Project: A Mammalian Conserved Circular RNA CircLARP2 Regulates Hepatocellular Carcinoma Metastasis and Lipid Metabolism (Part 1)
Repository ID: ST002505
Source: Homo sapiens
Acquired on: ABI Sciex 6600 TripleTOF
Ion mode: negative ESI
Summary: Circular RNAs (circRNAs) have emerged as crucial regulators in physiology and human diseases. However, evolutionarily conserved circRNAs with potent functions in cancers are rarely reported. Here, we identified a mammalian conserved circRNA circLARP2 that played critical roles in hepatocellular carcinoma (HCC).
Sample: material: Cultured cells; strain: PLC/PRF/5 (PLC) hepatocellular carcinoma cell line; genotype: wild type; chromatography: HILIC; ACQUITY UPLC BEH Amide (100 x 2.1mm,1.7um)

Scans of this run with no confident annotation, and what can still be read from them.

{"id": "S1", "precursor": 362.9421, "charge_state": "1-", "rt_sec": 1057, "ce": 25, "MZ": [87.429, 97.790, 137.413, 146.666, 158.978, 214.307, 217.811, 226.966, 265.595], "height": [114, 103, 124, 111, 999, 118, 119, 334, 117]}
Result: Reads as inorganic or metal-containing ion.

{"id": "S2", "precursor": 918.8532, "charge_state": "1-", "rt_sec": 1057, "ce": 25, "MZ": [145.800, 146.671, 255.233], "height": [401, 430, 999], "label": ["", "", "C16H31O2-"]}
Result: Tentative composition C58H112NO6-. A better scan would help confirm this.

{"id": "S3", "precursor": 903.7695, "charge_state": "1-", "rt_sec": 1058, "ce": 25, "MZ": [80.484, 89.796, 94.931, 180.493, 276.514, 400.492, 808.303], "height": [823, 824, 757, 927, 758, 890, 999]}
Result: Tentative composition C56H103O8-. Some main peaks are unassigned, so the spectrum may be mixed.

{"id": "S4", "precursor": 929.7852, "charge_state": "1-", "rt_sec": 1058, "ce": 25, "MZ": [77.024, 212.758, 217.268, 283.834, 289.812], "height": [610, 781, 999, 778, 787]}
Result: Composition C58H105O8-; not identified further. Some main peaks are unassigned, so the spectrum may be mixed.

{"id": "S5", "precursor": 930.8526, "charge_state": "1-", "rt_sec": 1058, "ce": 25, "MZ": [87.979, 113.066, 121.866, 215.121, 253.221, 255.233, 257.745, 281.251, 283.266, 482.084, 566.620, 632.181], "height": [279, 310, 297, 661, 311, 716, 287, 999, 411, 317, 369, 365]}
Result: Tentative composition C59H112NO6-. The spectrum may be mixed.

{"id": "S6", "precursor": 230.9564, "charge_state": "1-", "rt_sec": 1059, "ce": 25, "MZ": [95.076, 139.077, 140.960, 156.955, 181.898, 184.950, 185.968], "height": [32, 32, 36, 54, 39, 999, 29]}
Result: Reads as inorganic or metal-containing ion.

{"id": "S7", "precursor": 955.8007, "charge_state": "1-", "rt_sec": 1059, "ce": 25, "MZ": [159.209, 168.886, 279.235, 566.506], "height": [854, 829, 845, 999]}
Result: Composition C60H107O8-; not identified further.

{"id": "S8", "precursor": 1125.9563, "charge_state": "1-", "rt_sec": 1060, "ce": 25, "MZ": [78.958, 168.043, 215.047, 270.218, 283.265, 283.299, 781.663, 799.673, 1065.934], "height": [126, 379, 49, 35, 727, 57, 813, 49, 999], "label": ["", "C4H11NO4P-", "C11H7N2O3-", "", "C18H35O2-", "", "C46H90N2O5P-", "C46H92N2O6P-", "C64H126N2O7P- loss of C2H4O2"]}
Result: [M+HCOO]- of C65H129N2O7P; a weak lead is CCCCCCCCCCCCCC=CC(OC(=O)CCCCCCCCCCCCCCCCC)C(COP(=O)([O-])OCC[N+](C)(C)C)NC(=O)CCCCCCCCCCCCCCCCCCCCCCC or something close to it.
Candidates for C65H129N2O7P [M+HCOO]-, with the chance of each: CCCCCCCCCCCCCC=CC(OC(=O)CCCCCCCCCCCCCCCCC)C(COP(=O)([O-])OCC[N+](C)(C)C)NC(=O)CCCCCCCCCCCCCCCCCCCCCCC: 0.16 | CCCCCCCCCCCC=CC(OC(=O)CCCCCCCCCCCCCCCCC)C(COP(=O)([O-])OCC[N+](C)(C)C)NC(=O)CCCCCCCCCCCCCCCCCCCCCCCCC: 0.07 | not listed: 0.77

{"id": "S9", "precursor": 323.2218, "charge_state": "1-", "rt_sec": 1061, "ce": 25, "MZ": [102.956, 108.104, 192.206, 255.234, 279.173, 323.221], "height": [86, 68, 73, 999, 66, 319], "label": ["", "", "", "C16H31O2- loss of CHNaO2", "", "precursor"]}
Result: Tentative composition C17H32NaO4-. Another ion of the same compound would help confirm this.

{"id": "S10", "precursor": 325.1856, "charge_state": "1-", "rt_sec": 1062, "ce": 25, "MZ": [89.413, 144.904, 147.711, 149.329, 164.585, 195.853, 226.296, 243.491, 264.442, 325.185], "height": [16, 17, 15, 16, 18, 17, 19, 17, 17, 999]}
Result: Tentative composition C18H29O3S-. A better scan would help confirm this.

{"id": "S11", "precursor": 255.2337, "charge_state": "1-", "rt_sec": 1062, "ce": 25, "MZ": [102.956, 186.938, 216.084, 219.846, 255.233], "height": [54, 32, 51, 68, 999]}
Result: Tentative composition C16H31O2-. Possibly formed in the source.

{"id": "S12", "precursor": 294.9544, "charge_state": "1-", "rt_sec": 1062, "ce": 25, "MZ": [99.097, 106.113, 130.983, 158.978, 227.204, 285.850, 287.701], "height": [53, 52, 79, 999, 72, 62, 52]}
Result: Reads as inorganic or metal-containing ion. A better scan would help confirm this.

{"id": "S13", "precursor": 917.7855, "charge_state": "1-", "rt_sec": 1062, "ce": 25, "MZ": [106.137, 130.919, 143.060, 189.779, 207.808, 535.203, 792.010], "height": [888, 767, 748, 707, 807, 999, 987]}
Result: Tentative composition C57H105O8-. Some main peaks are unassigned, so the spectrum may be mixed.

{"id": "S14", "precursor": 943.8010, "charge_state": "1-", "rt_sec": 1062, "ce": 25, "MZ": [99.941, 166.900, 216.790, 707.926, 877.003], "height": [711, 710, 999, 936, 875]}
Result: Composition C59H107O8-; not identified further. Some main peaks are unassigned, so the spectrum may be mixed.

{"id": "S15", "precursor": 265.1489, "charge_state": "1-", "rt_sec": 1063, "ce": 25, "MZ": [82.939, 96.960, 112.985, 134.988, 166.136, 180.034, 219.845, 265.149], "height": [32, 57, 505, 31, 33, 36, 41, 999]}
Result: Tentative composition C12H25O4S-.

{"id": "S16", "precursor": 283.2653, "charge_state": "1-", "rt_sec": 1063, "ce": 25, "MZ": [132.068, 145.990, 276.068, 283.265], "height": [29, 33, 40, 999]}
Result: Composition C18H35O2-; not identified further.

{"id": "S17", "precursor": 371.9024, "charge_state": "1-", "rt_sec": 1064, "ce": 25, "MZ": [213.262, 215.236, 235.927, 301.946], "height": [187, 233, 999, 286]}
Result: Reads as inorganic or metal-containing ion.

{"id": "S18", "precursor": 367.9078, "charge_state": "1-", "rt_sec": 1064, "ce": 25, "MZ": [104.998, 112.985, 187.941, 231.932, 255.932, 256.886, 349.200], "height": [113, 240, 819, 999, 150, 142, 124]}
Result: Reads as inorganic or metal-containing ion.

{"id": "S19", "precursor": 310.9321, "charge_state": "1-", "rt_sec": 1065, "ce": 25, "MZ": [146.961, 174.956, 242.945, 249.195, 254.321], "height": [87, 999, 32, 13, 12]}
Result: Reads as inorganic or metal-containing ion.
